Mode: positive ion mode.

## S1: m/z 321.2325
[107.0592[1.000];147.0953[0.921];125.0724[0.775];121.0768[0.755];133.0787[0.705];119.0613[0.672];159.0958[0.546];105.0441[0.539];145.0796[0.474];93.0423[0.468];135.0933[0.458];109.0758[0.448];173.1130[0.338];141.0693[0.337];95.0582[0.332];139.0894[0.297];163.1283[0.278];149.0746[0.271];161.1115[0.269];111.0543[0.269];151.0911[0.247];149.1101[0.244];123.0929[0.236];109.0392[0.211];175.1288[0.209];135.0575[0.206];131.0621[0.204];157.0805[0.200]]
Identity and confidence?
Small ions: 141.0693 C11H9+, 109.0758 C6H9N2+, 109.0392 C5H5N2O+. tR 0.1 min.

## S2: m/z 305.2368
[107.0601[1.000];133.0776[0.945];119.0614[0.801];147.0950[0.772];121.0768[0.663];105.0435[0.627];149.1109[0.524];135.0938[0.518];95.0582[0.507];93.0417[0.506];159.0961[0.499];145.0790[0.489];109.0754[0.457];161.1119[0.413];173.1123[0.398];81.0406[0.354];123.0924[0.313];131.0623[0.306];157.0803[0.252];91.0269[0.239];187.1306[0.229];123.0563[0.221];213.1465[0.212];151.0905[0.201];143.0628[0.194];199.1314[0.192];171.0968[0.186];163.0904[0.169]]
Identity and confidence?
No confident match or formula. tR 0.1 min.

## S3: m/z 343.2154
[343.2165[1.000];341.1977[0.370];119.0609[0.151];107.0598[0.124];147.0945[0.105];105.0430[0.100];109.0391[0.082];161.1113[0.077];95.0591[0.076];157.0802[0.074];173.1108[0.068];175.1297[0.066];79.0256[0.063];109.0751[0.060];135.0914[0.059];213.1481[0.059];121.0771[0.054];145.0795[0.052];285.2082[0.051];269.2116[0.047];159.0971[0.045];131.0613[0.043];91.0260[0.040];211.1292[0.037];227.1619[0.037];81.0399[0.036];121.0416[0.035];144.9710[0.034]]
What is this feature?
Small ions: 135.0914 C8H11N2+, 119.0609 C7H7N2+, 109.0391 C5H5N2O+, 107.0598 C6H7N2+. tR 0.1 min.

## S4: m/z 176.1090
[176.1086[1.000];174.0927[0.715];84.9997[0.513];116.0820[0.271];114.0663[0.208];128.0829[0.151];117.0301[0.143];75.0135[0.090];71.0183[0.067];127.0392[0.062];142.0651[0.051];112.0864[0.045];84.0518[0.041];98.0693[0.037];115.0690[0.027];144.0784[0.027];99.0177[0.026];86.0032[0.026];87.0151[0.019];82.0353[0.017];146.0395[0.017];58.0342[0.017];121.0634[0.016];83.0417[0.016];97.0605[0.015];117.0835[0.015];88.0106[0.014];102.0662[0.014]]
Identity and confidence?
Unassigned. tR 0.3 min.

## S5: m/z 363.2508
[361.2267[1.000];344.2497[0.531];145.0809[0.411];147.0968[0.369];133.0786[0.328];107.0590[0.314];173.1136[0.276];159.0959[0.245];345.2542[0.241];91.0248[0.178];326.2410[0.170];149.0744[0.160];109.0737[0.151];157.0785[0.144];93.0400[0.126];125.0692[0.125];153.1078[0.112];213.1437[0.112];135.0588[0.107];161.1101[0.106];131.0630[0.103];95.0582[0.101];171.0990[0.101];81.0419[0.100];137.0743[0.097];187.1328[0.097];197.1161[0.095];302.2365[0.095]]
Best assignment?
Unknown. tR 0.9 min.

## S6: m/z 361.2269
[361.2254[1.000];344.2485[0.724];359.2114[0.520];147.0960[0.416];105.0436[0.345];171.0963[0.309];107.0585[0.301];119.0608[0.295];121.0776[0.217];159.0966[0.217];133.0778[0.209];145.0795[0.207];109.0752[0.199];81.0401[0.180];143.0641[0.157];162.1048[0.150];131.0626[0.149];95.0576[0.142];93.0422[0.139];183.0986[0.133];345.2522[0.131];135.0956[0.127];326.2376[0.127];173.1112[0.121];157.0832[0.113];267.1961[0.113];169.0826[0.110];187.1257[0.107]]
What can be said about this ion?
Small ions: 119.0608 C7H7N2+. tR 1.0 min.

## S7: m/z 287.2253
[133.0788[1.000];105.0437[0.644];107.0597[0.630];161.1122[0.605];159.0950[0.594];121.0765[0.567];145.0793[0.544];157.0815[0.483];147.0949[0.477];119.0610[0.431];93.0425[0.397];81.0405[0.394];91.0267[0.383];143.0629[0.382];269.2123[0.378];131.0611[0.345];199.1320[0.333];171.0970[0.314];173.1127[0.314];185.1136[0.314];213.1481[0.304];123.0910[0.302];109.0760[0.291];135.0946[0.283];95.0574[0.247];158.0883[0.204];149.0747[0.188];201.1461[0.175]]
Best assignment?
Not annotated. tR 1.1 min.

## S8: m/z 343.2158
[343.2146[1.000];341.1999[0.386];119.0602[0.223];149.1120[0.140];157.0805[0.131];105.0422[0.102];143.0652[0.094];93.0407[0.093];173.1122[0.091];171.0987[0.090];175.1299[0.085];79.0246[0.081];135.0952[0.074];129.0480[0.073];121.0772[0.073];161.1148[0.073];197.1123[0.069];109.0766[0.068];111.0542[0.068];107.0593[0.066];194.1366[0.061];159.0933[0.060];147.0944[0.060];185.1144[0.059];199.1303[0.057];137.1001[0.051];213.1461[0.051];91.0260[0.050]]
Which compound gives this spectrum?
Small ions: 119.0602 C7H7N2+, 109.0766 C6H9N2+. tR 1.1 min.

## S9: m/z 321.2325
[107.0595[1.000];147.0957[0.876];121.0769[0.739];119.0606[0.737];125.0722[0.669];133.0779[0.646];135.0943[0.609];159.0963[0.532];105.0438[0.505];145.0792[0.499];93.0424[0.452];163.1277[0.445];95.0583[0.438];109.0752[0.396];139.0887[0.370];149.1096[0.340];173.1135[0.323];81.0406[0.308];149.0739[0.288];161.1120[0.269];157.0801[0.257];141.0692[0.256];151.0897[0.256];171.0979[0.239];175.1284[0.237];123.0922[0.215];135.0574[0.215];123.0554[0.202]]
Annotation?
Small ions: 123.0922 C7H11N2+, 119.0606 C7H7N2+. tR 1.3 min.

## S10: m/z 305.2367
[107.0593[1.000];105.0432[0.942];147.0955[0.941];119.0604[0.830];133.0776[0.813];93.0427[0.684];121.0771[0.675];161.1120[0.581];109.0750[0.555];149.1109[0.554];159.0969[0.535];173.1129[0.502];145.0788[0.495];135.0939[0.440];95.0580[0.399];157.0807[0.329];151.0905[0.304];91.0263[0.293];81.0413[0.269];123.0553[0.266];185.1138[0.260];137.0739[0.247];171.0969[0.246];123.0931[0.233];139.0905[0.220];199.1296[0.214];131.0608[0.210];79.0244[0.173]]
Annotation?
No annotation. tR 1.3 min.

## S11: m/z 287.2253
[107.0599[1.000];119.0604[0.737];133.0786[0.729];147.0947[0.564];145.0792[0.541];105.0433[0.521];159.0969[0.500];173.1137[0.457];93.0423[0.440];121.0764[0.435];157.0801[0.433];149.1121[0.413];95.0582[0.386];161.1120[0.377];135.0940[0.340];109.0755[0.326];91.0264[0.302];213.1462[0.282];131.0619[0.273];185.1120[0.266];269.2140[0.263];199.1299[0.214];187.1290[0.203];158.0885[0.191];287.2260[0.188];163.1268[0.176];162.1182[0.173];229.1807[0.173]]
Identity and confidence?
Precursor loses H2O to 269.2140. tR 1.7 min.

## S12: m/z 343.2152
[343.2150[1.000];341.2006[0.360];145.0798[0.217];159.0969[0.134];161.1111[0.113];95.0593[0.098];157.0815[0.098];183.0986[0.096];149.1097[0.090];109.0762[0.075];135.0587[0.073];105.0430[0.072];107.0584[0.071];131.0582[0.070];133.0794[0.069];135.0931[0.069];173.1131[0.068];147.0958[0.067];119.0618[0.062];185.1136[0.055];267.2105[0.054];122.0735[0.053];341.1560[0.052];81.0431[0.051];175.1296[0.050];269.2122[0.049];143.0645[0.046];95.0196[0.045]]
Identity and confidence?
Small ions: 109.0762 C6H9N2+. tR 1.7 min.

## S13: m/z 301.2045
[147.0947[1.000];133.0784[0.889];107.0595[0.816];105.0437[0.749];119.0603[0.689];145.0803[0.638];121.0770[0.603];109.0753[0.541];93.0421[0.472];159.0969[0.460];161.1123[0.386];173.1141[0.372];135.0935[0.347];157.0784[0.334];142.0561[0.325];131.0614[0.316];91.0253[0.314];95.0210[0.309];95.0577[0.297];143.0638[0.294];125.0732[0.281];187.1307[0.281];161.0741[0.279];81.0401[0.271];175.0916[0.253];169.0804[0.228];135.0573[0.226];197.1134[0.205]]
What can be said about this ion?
Unassigned. tR 1.8 min.

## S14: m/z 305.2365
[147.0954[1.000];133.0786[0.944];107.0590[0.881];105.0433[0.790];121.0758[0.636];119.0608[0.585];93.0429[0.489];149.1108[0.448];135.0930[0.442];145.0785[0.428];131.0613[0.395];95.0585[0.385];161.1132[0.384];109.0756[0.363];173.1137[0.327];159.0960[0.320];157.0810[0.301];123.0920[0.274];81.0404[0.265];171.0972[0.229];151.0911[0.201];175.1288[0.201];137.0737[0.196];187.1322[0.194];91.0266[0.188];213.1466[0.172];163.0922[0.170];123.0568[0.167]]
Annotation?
No confident match or formula. tR 1.9 min.

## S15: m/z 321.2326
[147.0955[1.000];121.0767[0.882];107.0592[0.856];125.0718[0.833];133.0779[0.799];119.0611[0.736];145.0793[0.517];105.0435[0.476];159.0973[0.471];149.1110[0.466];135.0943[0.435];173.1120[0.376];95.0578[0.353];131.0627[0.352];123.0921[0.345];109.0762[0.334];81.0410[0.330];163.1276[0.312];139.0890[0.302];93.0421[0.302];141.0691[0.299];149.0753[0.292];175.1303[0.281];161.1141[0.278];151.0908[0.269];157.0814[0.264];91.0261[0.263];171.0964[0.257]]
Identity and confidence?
Small ions: 123.0921 C7H11N2+, 109.0762 C6H9N2+. tR 2.0 min.

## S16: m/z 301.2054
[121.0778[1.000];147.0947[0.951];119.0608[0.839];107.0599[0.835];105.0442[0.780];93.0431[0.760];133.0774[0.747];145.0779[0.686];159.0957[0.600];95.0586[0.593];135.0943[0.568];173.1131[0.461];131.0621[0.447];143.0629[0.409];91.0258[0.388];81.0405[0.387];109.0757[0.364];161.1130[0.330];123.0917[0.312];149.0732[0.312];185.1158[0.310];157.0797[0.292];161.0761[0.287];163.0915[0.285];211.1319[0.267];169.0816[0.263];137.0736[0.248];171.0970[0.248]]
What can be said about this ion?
Small ions: 123.0917 C7H11N2+, 109.0757 C6H9N2+. tR 2.5 min.

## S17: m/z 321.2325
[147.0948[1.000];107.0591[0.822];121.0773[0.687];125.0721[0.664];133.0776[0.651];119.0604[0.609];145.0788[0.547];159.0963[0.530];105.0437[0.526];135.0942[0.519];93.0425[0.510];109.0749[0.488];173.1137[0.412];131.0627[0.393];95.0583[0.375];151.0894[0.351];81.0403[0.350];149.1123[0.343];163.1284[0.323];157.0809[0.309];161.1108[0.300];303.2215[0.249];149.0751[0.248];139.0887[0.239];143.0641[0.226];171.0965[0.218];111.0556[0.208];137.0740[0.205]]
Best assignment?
Precursor loses H2O to 303.2215. Small ions: 119.0604 C7H7N2+, 111.0556 C5H7N2O+. tR 2.5 min.

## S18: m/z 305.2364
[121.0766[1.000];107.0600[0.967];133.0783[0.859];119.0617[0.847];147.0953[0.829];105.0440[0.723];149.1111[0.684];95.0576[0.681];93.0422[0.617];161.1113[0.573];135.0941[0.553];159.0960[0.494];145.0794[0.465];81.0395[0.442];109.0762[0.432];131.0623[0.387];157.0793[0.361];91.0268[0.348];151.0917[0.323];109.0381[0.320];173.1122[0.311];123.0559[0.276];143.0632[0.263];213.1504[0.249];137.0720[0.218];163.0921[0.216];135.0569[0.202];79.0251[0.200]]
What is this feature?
No annotation. tR 2.8 min.

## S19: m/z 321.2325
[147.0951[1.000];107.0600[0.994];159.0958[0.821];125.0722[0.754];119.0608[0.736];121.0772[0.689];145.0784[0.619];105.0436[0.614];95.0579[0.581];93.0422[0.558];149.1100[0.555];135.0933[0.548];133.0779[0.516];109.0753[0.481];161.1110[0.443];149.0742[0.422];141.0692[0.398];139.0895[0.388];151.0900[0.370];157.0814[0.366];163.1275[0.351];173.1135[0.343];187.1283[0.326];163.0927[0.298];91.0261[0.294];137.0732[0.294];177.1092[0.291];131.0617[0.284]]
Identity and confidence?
Small ions: 119.0608 C7H7N2+, 107.0600 C6H7N2+. tR 3.2 min.

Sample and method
Sample origin: Sarcophyton glaucum
Mass spectrometer: maXis
Study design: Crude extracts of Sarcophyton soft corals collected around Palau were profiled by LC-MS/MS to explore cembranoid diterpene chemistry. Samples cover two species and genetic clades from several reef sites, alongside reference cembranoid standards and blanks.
Strain: S. glaucum clade F
Material: soft coral crude extract
Latitude and longitude as deposited: 7.83 N, 134.52 E
Extract: dichloromethane-methanol (1:1)
Method: C18 reverse phase, ESI positive, maXis
Study: Sarcophyton coral samples from Palau
